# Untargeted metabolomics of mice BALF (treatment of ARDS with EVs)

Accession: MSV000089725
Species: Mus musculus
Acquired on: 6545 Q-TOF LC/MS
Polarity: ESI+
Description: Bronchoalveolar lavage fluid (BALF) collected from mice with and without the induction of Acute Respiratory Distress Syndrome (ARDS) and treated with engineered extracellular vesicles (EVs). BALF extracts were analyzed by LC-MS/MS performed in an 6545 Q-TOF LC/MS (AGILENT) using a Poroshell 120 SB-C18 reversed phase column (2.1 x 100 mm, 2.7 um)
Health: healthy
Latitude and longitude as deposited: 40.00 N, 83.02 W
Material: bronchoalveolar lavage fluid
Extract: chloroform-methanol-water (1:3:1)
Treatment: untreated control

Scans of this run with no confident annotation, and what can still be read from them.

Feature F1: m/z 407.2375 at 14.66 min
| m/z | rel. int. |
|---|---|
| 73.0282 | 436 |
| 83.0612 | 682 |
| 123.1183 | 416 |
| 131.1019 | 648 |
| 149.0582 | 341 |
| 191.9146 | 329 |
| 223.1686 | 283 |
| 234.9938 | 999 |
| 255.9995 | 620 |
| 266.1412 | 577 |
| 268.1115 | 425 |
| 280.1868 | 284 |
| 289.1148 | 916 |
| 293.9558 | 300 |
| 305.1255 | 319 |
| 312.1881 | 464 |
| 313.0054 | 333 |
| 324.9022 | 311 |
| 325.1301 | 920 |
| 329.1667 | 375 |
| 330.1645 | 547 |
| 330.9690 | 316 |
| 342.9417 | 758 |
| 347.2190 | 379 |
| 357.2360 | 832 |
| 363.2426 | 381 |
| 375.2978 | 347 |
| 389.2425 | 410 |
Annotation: Not annotated.

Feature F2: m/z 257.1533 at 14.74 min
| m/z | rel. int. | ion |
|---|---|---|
| 57.0676 | 49 |  |
| 81.0686 | 310 |  |
| 84.9598 | 681 |  |
| 84.9881 | 36 |  |
| 86.0582 | 58 |  |
| 109.1016 | 687 | C8H13+ |
| 109.1397 | 26 |  |
| 115.0747 | 139 | C6H11O2+ |
| 125.1336 | 303 | C9H17+ |
| 125.1583 | 34 |  |
| 135.0805 | 999 | C9H11O+ |
| 157.0531 | 55 |  |
| 181.9973 | 62 |  |
| 182.0980 | 204 |  |
| 190.0043 | 193 |  |
| 191.8563 | 165 |  |
| 191.8812 | 23 |  |
| 196.9630 | 43 |  |
| 196.9780 | 25 |  |
| 205.0595 | 156 |  |
| 240.0941 | 135 |  |
| 240.1212 | 29 |  |
| 247.1215 | 156 |  |
| 252.7548 | 38 |  |
Annotation: Tentatively Xylenol, Cc1cc(Cc2cc(C)c(O)c(C)c2)cc(C)c1O or a related isomer (C17H20O2, [M+H]+).
Ranked candidates for C17H20O2 [M+H]+: 33% Xylenol, Cc1cc(Cc2cc(C)c(O)c(C)c2)cc(C)c1O | 67% something else

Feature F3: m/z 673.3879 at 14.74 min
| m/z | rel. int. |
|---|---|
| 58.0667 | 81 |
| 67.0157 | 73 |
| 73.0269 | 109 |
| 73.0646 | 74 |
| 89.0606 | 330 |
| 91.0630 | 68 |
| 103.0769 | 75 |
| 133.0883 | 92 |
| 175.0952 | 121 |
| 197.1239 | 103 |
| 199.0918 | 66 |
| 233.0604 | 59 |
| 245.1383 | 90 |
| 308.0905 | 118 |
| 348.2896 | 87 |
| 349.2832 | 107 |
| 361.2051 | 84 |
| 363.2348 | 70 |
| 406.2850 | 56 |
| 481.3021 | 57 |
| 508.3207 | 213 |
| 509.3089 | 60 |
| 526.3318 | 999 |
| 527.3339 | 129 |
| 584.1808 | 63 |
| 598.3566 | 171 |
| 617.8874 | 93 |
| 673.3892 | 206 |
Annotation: Precursor loses C2H5NO2 to 598.3566, C12H20O10 to 349.2832.

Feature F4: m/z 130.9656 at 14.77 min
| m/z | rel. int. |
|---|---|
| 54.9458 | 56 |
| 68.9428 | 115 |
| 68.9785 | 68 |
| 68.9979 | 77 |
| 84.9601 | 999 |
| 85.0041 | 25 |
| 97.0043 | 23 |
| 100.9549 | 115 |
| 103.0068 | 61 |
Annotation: Precursor loses CH2O to 100.9549, CH2O2 to 84.9601.

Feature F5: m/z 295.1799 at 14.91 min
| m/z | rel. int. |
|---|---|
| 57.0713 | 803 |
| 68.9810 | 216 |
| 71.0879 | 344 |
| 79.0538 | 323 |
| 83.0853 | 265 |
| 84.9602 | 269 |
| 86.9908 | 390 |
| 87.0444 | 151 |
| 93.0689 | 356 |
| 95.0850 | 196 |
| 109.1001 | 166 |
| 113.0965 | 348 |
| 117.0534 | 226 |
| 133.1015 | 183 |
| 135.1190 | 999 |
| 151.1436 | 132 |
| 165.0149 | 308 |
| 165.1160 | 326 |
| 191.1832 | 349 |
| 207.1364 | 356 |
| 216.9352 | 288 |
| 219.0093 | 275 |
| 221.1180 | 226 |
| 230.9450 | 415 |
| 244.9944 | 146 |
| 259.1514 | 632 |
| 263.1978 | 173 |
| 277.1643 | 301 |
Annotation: Unknown.

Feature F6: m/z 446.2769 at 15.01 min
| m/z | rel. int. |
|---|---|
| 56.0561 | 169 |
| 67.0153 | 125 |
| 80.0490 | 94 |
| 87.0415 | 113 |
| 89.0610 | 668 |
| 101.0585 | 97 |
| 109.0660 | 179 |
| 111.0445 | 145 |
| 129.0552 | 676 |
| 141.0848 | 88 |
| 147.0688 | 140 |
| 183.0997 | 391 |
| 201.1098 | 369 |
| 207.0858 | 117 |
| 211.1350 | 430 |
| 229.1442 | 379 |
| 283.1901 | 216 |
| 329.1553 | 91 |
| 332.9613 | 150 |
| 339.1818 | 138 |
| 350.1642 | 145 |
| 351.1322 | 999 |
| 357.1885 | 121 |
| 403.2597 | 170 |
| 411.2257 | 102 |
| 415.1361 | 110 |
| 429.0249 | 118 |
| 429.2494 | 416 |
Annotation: Precursor loses NH3 to 429.2494.

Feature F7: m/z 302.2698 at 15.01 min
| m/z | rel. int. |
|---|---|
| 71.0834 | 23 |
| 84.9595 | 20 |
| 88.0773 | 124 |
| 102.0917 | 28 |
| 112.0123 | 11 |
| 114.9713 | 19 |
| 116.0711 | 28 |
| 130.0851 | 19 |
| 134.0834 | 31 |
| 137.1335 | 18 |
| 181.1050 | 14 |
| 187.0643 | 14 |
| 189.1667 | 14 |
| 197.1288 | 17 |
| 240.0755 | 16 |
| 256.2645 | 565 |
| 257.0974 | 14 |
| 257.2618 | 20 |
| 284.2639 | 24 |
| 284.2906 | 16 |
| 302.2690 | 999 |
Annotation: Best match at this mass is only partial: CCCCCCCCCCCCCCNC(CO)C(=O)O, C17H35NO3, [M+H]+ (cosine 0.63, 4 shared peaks). Candidate ion formulas, none certain: C17H36NO3+ 0.63. The first would be C17H35NO3 as [M+H]+. Under C17H36NO3+: main product ions: 256.2645 C16H34NO+, 116.0711 C5H10NO2+, 102.0917 C5H12NO+. Precursor loses CH2O2 to 256.2645.

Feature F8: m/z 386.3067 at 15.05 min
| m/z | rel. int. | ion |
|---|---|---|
| 60.0817 | 41 |  |
| 81.0699 | 46 | C6H9+ |
| 86.0972 | 48 |  |
| 97.0648 | 23 |  |
| 124.9995 | 22 |  |
| 135.0803 | 533 | C9H11O+ |
| 146.1569 | 30 |  |
| 181.0265 | 30 |  |
| 191.1437 | 999 | C13H19O+ |
| 293.1822 | 321 |  |
| 294.1804 | 52 |  |
| 295.1961 | 110 |  |
| 312.2832 | 22 |  |
| 315.2719 | 26 |  |
Annotation: Tentatively 2,2'-Methylenebis(6-tert-butyl-4-ethylphenol), CCc1cc(Cc2cc(CC)cc(C(C)(C)C)c2O)c(O)c(C(C)(C)C)c1 (C25H36O2, [M+NH4]+). Likely class: Benzene and substituted derivatives.
Ranked candidates for C25H36O2 [M+NH4]+: 63% 2,2'-Methylenebis(6-tert-butyl-4-ethylphenol), CCc1cc(Cc2cc(CC)cc(C(C)(C)C)c2O)c(O)c(C(C)(C)C)c1 | 16% COc1c(Cc2cc(C)cc(C(C)(C)C)c2OC)cc(C)cc1C(C)(C)C | 21% something else

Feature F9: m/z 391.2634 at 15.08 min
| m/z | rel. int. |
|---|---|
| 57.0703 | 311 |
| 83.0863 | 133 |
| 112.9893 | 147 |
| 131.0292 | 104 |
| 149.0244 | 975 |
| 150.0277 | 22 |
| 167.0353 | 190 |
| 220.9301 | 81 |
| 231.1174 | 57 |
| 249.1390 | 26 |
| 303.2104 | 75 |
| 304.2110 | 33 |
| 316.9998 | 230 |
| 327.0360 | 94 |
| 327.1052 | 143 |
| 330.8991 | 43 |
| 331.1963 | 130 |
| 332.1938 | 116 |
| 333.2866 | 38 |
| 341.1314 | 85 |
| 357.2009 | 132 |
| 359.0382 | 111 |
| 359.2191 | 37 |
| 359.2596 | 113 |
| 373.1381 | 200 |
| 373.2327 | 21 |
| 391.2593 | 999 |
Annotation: The ion is C25H36NaO2+. Another ion of the same compound would help confirm this.

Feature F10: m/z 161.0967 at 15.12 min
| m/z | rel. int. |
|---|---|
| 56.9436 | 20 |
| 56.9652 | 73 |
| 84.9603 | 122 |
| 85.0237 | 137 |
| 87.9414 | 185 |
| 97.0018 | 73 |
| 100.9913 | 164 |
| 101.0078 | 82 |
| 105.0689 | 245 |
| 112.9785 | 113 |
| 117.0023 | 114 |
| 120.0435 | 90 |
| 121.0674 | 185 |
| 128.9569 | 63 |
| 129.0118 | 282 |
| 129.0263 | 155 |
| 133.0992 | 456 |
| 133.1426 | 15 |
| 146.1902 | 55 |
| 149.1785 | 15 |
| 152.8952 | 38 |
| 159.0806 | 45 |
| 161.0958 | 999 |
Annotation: Best ion formula, uncertain: C11H13O+. A better scan would help confirm this.

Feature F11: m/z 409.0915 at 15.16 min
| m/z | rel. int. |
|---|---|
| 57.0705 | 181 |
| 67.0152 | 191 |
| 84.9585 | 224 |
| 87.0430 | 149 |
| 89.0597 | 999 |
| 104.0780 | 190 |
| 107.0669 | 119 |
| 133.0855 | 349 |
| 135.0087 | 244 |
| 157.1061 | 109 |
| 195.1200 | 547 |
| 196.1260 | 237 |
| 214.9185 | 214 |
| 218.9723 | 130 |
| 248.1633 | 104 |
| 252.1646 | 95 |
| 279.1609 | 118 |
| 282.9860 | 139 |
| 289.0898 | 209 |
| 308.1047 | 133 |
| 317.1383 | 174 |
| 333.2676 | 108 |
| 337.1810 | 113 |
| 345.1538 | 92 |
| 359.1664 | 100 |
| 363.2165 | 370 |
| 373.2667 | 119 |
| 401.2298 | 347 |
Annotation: Best ion formula, uncertain: C20H18NaO8+. A better scan would help confirm this.

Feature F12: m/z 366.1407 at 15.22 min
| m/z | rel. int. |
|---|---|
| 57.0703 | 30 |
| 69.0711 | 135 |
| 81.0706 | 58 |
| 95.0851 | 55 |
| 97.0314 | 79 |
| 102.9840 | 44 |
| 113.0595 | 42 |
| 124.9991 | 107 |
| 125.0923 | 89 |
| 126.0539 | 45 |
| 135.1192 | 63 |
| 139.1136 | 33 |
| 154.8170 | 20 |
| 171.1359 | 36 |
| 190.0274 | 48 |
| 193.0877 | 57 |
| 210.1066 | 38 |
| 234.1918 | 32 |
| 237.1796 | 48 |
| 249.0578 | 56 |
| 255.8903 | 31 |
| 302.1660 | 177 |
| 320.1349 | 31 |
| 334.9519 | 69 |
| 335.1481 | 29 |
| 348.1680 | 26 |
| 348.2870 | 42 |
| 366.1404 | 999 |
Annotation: Precursor loses CH2O2 to 320.1349.

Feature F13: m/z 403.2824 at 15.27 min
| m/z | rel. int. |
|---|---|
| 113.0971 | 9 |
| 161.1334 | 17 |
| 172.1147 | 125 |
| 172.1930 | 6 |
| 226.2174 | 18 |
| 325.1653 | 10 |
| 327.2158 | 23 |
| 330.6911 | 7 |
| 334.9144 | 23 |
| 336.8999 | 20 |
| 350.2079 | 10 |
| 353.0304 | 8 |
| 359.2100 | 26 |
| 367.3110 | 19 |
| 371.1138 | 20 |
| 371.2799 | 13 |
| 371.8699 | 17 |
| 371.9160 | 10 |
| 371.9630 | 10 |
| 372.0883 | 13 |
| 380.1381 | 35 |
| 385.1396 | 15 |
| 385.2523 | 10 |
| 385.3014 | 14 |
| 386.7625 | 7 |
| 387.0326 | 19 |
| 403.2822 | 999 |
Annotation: Not annotated.

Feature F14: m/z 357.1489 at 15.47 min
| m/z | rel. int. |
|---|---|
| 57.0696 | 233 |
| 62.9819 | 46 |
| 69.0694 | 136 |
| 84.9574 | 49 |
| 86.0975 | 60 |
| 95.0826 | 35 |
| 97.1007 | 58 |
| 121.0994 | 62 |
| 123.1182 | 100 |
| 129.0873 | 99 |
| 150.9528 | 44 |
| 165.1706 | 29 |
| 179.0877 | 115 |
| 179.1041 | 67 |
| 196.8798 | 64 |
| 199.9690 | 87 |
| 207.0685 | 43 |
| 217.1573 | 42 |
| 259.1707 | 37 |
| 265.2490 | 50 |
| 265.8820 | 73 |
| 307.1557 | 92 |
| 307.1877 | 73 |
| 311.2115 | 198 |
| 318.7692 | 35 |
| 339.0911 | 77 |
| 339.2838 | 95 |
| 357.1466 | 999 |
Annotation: Precursor loses H3PO4 to 259.1707.

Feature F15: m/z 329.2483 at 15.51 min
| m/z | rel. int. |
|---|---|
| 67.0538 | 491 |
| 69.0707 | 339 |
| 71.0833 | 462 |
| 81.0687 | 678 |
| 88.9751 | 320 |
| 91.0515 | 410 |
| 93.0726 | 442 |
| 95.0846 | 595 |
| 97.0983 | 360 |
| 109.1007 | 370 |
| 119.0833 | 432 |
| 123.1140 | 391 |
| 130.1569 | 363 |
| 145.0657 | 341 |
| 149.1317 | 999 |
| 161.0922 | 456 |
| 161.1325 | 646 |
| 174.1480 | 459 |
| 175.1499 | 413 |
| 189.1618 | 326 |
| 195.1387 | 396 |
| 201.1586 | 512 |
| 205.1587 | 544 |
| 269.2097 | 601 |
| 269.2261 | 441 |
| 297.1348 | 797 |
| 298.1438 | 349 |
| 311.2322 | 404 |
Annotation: Precursor loses C2H4O2 to 269.2261.

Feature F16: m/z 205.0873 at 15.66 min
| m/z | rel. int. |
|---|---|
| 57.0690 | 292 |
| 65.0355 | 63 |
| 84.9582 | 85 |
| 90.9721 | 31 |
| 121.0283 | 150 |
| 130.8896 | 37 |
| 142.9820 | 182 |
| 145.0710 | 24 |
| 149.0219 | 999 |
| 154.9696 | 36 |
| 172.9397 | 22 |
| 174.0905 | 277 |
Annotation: Ion C12H13O3+, likely [M+H]+ of C12H12O3; structure open.

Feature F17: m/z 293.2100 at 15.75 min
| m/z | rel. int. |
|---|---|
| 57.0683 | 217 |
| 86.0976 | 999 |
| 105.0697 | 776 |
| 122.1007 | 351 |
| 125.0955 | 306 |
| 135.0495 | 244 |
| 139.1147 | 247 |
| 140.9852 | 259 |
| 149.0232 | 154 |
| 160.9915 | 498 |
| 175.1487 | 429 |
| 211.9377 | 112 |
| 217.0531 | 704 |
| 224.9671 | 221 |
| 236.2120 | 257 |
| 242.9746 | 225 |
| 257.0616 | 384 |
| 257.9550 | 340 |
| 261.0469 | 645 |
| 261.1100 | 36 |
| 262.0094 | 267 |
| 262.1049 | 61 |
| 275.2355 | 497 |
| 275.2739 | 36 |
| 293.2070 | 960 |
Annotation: Unknown.

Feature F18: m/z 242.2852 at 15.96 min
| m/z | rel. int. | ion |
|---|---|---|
| 57.0701 | 999 | C4H9+ |
| 58.0722 | 31 |  |
| 71.0853 | 377 | C5H11+ |
| 74.9286 | 169 |  |
| 85.1004 | 189 | C6H13+ |
| 87.9828 | 97 |  |
| 107.0381 | 96 |  |
| 109.1007 | 85 |  |
| 113.1313 | 93 |  |
| 115.0723 | 60 |  |
| 135.1142 | 59 |  |
| 162.9041 | 61 |  |
| 180.1387 | 37 |  |
| 210.1594 | 20 |  |
| 210.9069 | 70 |  |
| 212.9711 | 65 |  |
| 242.2850 | 868 | C16H36N+ precursor |
Annotation: The ion is C16H36N+. Likely class: Organonitrogen compounds. A better scan would help confirm this.

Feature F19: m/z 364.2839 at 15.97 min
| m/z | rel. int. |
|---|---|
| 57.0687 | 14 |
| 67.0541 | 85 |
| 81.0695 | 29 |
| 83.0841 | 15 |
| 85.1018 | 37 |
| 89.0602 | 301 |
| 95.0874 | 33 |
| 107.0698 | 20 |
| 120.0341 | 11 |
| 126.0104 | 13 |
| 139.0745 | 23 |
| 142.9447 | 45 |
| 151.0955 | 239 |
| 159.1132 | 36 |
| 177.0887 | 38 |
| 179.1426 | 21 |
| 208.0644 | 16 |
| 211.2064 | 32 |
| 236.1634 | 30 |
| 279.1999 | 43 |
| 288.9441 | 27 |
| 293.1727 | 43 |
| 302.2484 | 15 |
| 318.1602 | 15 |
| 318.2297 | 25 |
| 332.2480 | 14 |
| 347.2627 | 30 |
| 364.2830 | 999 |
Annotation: No confident match or formula.
